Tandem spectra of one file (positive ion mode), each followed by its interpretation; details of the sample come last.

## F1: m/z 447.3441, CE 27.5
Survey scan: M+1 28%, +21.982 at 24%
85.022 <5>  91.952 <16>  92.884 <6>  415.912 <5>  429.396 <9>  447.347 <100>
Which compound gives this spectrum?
Ion formula probably C28H47O4+. Another ion of the same compound would help confirm this. Retention 6.9 min.

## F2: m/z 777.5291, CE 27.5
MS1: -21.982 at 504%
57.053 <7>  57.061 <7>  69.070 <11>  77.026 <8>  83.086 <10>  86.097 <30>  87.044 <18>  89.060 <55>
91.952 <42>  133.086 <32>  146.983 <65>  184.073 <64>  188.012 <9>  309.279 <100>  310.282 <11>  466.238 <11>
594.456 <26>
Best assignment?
Likely the lipid PC 34:4 (C42H76NO8P, [M+Na]+). What was isolated is the M+1 isotope of that ion. Retention 7.1 min.

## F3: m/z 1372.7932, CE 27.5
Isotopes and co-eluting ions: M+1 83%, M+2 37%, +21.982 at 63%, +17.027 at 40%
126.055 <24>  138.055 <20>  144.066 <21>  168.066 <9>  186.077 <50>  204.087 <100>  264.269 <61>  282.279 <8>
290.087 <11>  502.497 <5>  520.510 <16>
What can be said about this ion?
Tentatively CCCCCCCCCCCCCC=CC(O)C(COC1OC(CO)C(OC2OC(CO)C(OC3OC(CO)C(O)C(O)C3NC(C)=O)C(OC3(C(=O)O)CC(O)C(NC(=O)CO)C(C(O)C(O)CO)O3)C2O)C(O)C1O)NC(=O)CCCCCCCCCCCCCCC or a related isomer (C65H117N3O27, [M+H]+). Likely class: Sphingolipids. Retention 7.1 min.
Peak formulas, by exact mass: 290.087 = C11H16NO8+; 282.279 = C18H36NO+; 264.269 = C18H34N+; 204.087 = C8H14NO5+; 186.077 = C8H12NO4+; 168.066 = C8H10NO3+; 144.066 = C6H10NO3+; 138.055 = C7H8NO2+; 126.055 = C6H8NO2+
Structure candidates for C65H117N3O27 [M+H]+, most likely first: CCCCCCCCCCCCCC=CC(O)C(COC1OC(CO)C(OC2OC(CO)C(OC3OC(CO)C(O)C(O)C3NC(C)=O)C(OC3(C(=O)O)CC(O)C(NC(=O)CO)C(C(O)C(O)CO)O3)C2O)C(O)C1O)NC(=O)CCCCCCCCCCCCCCC 0.38; something else 0.62

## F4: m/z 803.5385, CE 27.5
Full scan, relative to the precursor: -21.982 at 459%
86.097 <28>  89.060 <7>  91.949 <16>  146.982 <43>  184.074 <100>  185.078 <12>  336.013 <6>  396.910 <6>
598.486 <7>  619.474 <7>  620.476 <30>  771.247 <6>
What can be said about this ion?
Tentatively the lipid PC 38:7;O (C46H78NO9P, [M+H-H2O]+). What was isolated is the M+1 isotope of that ion. Retention 7.1 min.

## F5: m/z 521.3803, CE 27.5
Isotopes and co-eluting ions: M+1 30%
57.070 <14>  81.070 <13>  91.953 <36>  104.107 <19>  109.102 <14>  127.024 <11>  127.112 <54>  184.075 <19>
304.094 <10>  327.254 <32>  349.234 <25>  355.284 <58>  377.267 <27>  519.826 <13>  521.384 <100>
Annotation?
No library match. No formula scored well. By mass alone: 109.102 C8H13+, 104.107 C5H14NO+, 81.070 C6H9+, 57.070 C4H9+. Possible markers: 104.107 (choline). Retention 7.0 min.

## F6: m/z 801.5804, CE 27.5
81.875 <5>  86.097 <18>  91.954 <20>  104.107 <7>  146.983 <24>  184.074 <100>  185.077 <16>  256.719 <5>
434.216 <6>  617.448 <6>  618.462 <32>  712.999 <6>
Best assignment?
Ion formula probably C44H83NO9P+. Likely class: Glycerophospholipids. What was isolated is the M+1 isotope of that ion. The spectrum may be mixed. Retention 7.1 min.

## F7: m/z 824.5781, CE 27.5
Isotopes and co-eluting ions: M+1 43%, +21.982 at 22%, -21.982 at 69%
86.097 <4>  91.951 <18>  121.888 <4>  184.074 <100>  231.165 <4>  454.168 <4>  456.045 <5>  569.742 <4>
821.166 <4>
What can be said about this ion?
Likely the lipid PC 38:5;O (C46H82NO9P, [M+H]+). A better scan would help confirm this. Retention 7.0 min.
Peak formulas, by exact mass: 184.074 = C5H15NO4P+; 86.097 = C5H12N+

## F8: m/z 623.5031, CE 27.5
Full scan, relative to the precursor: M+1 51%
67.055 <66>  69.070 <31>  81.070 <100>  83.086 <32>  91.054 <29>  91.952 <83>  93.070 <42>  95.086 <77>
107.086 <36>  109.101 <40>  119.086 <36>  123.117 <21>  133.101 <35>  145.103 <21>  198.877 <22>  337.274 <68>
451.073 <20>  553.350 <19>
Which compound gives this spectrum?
Ion formula probably C41H67O4+. Retention 6.9 min.
Peak formulas, by exact mass: 337.274 = C21H37O3+; 133.101 = C10H13+; 123.117 = C9H15+; 119.086 = C9H11+; 109.101 = C8H13+; 107.086 = C8H11+; 95.086 = C7H11+; 93.070 = C7H9+; 91.054 = C7H7+; 83.086 = C6H11+; 81.070 = C6H9+; 69.070 = C5H9+; 67.055 = C5H7+

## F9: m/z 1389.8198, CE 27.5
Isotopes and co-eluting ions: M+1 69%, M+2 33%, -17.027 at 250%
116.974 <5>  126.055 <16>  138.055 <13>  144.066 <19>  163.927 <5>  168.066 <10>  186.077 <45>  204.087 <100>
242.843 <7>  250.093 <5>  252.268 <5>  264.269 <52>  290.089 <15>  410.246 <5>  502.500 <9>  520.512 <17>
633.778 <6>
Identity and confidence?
Tentatively CCCCCCCCCCCCCC=CC(O)C(COC1OC(CO)C(OC2OC(CO)C(OC3OC(CO)C(O)C(O)C3NC(C)=O)C(OC3(C(=O)O)CC(O)C(NC(=O)CO)C(C(O)C(O)CO)O3)C2O)C(O)C1O)NC(=O)CCCCCCCCCCCCCCC or a related isomer (C65H117N3O27, [M+NH4]+). Retention 7.1 min.
Peak formulas, by exact mass: 502.500 = C34H64NO+; 290.089 = C11H16NO8+; 264.269 = C18H34N+; 252.268 = C17H34N+; 250.093 = C9H16NO7+; 204.087 = C8H14NO5+; 186.077 = C8H12NO4+; 168.066 = C8H10NO3+; 144.066 = C6H10NO3+; 138.055 = C7H8NO2+; 126.055 = C6H8NO2+
Structure candidates for C65H117N3O27 [M+NH4]+, most likely first: CCCCCCCCCCCCCC=CC(O)C(COC1OC(CO)C(OC2OC(CO)C(OC3OC(CO)C(O)C(O)C3NC(C)=O)C(OC3(C(=O)O)CC(O)C(NC(=O)CO)C(C(O)C(O)CO)O3)C2O)C(O)C1O)NC(=O)CCCCCCCCCCCCCCC 0.17; something else 0.83

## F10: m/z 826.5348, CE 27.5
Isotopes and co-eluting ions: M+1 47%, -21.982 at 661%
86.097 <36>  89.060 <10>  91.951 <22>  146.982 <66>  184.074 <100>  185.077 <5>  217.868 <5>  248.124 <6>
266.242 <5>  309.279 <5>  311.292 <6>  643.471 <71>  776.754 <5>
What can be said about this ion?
Ion formula probably C46H78NNaO8P+. Likely class: Glycerophospholipids. Retention 7.0 min.
Peak formulas, by exact mass: 146.982 = C2H5NaO4P+; 86.097 = C5H12N+

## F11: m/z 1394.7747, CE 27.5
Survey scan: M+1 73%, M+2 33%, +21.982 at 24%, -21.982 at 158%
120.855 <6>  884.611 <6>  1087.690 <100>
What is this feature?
Tentatively CCCCCCCCCCCCCC=CC(O)C(COC1OC(CO)C(OC2OC(CO)C(OC3OC(CO)C(O)C(O)C3NC(C)=O)C(OC3(C(=O)O)CC(O)C(NC(=O)CO)C(C(O)C(O)CO)O3)C2O)C(O)C1O)NC(=O)CCCCCCCCCCCCCCC or a related isomer (C65H117N3O27, [M+Na]+). Retention 7.1 min.
Structure candidates for C65H117N3O27 [M+Na]+, most likely first: CCCCCCCCCCCCCC=CC(O)C(COC1OC(CO)C(OC2OC(CO)C(OC3OC(CO)C(O)C(O)C3NC(C)=O)C(OC3(C(=O)O)CC(O)C(NC(=O)CO)C(C(O)C(O)CO)O3)C2O)C(O)C1O)NC(=O)CCCCCCCCCCCCCCC 0.30; something else 0.70

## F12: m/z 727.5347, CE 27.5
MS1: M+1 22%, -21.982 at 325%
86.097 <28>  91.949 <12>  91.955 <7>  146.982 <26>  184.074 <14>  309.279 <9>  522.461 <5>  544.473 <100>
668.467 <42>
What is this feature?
Likely the lipid SM 33:1;O3 (C38H77N2O7P, [M+Na]+). Retention 7.1 min.
Peak formulas, by exact mass: 668.467 = C35H68NNaO7P+ (C3H9N lost); 146.982 = C2H5NaO4P+; 86.097 = C5H12N+

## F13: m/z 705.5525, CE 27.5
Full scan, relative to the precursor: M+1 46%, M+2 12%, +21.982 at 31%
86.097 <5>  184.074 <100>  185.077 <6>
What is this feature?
Ion C38H78N2O7P+, likely [M+H]+ of C38H77N2O7P; structure open. Retention 7.1 min.
Peak formulas, by exact mass: 184.074 = C5H15NO4P+; 86.097 = C5H12N+

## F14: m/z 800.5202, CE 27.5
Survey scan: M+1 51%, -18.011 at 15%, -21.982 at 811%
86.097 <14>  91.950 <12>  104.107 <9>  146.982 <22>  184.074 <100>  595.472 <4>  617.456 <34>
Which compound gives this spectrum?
Ion formula probably C44H76NNaO8P+. Likely class: Glycerophospholipids. Retention 6.9 min.
Peak formulas, by exact mass: 146.982 = C2H5NaO4P+; 104.107 = C5H14NO+; 86.097 = C5H12N+

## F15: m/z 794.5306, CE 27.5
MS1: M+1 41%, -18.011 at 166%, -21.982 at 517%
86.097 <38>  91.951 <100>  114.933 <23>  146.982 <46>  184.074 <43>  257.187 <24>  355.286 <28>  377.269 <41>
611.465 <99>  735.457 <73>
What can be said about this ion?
Ion formula probably C42H78NNaO9P+. Likely class: Glycerophospholipids. Retention 6.9 min.
Peak formulas, by exact mass: 735.457 = C39H69NaO9P+ (C3H9N lost); 355.286 = C21H39O4+; 257.187 = C16H26NaO+; 146.982 = C2H5NaO4P+; 86.097 = C5H12N+

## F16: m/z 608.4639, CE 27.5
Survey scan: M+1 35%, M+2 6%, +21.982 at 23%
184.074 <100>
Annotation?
Ion C32H67NO7P+, likely [M+H]+ of C32H66NO7P; structure open. Likely class: Glycerophospholipids. Retention 7.0 min.
Peak formulas, by exact mass: 184.074 = C5H15NO4P+

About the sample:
Sample origin: Mus musculus
Instrument: Thermo Q Exactive Orbitrap
Run details: medium: high-fat diet; material: blood plasma; treatment: vehicle; chromatography: Reversed phase; Thermo Acclaim C30 (150 x 2.1mm,3um); diet: HFD; sample source: Plasma
Title: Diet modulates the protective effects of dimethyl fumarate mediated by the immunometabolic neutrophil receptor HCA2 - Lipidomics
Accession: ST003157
